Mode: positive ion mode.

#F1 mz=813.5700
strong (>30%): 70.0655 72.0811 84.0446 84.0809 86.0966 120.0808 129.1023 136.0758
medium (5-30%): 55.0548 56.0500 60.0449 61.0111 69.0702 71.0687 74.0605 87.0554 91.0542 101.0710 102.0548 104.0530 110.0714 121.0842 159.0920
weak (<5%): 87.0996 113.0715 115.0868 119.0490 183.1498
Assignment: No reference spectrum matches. Formula: undetermined. Fragments with one fitting formula: 159.0920 C10H11N2+, 136.0758 C8H10NO+, 129.1023 C6H13N2O+, 120.0808 C8H10N+, 110.0714 C5H8N3+, 102.0548 C4H8NO2+, 101.0710 C4H9N2O+, 91.0542 C7H7+, 87.0554 C3H7N2O+, 86.0966 C5H12N+, 84.0809 C5H10N+, 84.0446 C4H6NO+, 74.0605 C3H8NO+, 72.0811 C4H10N+, 70.0655 C4H8N+, 69.0702 C5H9+, 60.0449 C2H6NO+, 56.0500 C3H6N+, 55.0548 C4H7+. It comes off at 5.1 min.

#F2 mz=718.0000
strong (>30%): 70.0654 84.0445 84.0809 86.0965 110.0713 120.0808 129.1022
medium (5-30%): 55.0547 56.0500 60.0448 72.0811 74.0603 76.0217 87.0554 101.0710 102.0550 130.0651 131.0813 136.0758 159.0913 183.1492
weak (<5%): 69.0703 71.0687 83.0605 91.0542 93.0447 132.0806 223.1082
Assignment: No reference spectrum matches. Formula: undetermined. Fragments with one fitting formula: 159.0913 C10H11N2+, 136.0758 C8H10NO+, 131.0813 C5H11N2O2+, 130.0651 C9H8N+, 129.1022 C6H13N2O+, 120.0808 C8H10N+, 110.0713 C5H8N3+, 102.0550 C4H8NO2+, 101.0710 C4H9N2O+, 87.0554 C3H7N2O+, 86.0965 C5H12N+, 84.0809 C5H10N+, 84.0445 C4H6NO+, 74.0603 C3H8NO+, 72.0811 C4H10N+, 70.0654 C4H8N+, 60.0448 C2H6NO+, 56.0500 C3H6N+, 55.0547 C4H7+. It comes off at 4.5 min.

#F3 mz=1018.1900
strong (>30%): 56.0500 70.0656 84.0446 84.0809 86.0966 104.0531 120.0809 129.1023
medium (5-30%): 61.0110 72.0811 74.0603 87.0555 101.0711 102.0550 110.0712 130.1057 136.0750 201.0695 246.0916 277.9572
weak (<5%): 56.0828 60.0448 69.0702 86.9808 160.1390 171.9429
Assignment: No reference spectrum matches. Formula: undetermined. Fragments with one fitting formula: 129.1023 C6H13N2O+, 120.0809 C8H10N+, 110.0712 C5H8N3+, 102.0550 C4H8NO2+, 101.0711 C4H9N2O+, 87.0555 C3H7N2O+, 86.0966 C5H12N+, 84.0809 C5H10N+, 84.0446 C4H6NO+, 74.0603 C3H8NO+, 72.0811 C4H10N+, 70.0656 C4H8N+, 56.0500 C3H6N+. It comes off at 4.1 min.

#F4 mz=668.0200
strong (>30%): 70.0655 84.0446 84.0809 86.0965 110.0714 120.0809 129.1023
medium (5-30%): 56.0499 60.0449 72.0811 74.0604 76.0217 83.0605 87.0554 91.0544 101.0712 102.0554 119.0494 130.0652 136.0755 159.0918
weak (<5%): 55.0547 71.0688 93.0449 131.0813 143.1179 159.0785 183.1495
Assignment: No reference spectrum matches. Formula: undetermined. Fragments with one fitting formula: 159.0918 C10H11N2+, 136.0755 C8H10NO+, 130.0652 C9H8N+, 129.1023 C6H13N2O+, 120.0809 C8H10N+, 110.0714 C5H8N3+, 102.0554 C4H8NO2+, 101.0712 C4H9N2O+, 91.0544 C7H7+, 87.0554 C3H7N2O+, 86.0965 C5H12N+, 84.0809 C5H10N+, 84.0446 C4H6NO+, 83.0605 C4H7N2+, 74.0604 C3H8NO+, 72.0811 C4H10N+, 70.0655 C4H8N+, 60.0449 C2H6NO+, 56.0499 C3H6N+. It comes off at 4.5 min.

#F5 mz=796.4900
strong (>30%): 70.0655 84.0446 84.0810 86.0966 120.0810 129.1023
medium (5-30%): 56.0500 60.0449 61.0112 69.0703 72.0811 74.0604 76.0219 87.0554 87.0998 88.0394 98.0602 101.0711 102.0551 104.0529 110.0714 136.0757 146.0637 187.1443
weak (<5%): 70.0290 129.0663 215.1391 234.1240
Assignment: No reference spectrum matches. Formula: undetermined. Fragments with one fitting formula: 136.0757 C8H10NO+, 129.1023 C6H13N2O+, 120.0810 C8H10N+, 110.0714 C5H8N3+, 102.0551 C4H8NO2+, 101.0711 C4H9N2O+, 98.0602 C5H8NO+, 88.0394 C3H6NO2+, 87.0554 C3H7N2O+, 86.0966 C5H12N+, 84.0810 C5H10N+, 84.0446 C4H6NO+, 74.0604 C3H8NO+, 72.0811 C4H10N+, 70.0655 C4H8N+, 69.0703 C5H9+, 60.0449 C2H6NO+, 56.0500 C3H6N+. It comes off at 4.0 min.

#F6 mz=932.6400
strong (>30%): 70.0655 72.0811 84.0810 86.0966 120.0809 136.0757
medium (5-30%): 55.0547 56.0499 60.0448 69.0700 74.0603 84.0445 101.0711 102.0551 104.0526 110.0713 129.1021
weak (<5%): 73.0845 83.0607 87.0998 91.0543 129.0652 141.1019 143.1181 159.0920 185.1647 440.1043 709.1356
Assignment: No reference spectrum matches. Formula: undetermined. Fragments with one fitting formula: 136.0757 C8H10NO+, 129.1021 C6H13N2O+, 120.0809 C8H10N+, 110.0713 C5H8N3+, 102.0551 C4H8NO2+, 101.0711 C4H9N2O+, 86.0966 C5H12N+, 84.0810 C5H10N+, 84.0445 C4H6NO+, 74.0603 C3H8NO+, 72.0811 C4H10N+, 70.0655 C4H8N+, 69.0700 C5H9+, 60.0448 C2H6NO+, 56.0499 C3H6N+, 55.0547 C4H7+. It comes off at 5.5 min.

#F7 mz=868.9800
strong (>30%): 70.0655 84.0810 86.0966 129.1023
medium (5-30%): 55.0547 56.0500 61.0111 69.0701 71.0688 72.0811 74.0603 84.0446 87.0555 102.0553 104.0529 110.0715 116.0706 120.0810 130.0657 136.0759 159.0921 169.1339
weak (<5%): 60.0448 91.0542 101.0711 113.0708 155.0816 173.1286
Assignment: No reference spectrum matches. Formula: undetermined. Fragments with one fitting formula: 169.1339 C9H17N2O+, 159.0921 C10H11N2+, 136.0759 C8H10NO+, 130.0657 C9H8N+, 129.1023 C6H13N2O+, 120.0810 C8H10N+, 116.0706 C5H10NO2+, 110.0715 C5H8N3+, 102.0553 C4H8NO2+, 87.0555 C3H7N2O+, 86.0966 C5H12N+, 84.0810 C5H10N+, 84.0446 C4H6NO+, 74.0603 C3H8NO+, 72.0811 C4H10N+, 70.0655 C4H8N+, 69.0701 C5H9+, 56.0500 C3H6N+, 55.0547 C4H7+. It comes off at 4.6 min.

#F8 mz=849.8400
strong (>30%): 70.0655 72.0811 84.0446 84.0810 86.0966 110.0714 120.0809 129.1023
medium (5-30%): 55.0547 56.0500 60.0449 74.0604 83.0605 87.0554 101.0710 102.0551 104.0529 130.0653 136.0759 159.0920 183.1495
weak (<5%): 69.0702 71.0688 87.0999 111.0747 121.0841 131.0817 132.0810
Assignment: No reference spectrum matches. Formula: undetermined. Fragments with one fitting formula: 159.0920 C10H11N2+, 136.0759 C8H10NO+, 130.0653 C9H8N+, 129.1023 C6H13N2O+, 120.0809 C8H10N+, 110.0714 C5H8N3+, 102.0551 C4H8NO2+, 101.0710 C4H9N2O+, 87.0554 C3H7N2O+, 86.0966 C5H12N+, 84.0810 C5H10N+, 84.0446 C4H6NO+, 83.0605 C4H7N2+, 74.0604 C3H8NO+, 72.0811 C4H10N+, 70.0655 C4H8N+, 60.0449 C2H6NO+, 56.0500 C3H6N+, 55.0547 C4H7+. It comes off at 4.5 min.

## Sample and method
Species: Mus musculus
MS platform: Q Exactive
Run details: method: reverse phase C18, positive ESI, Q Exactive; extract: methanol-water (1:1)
Dataset: ABX 3D Mouse Plates 1-16
Keywords: 3DMouse
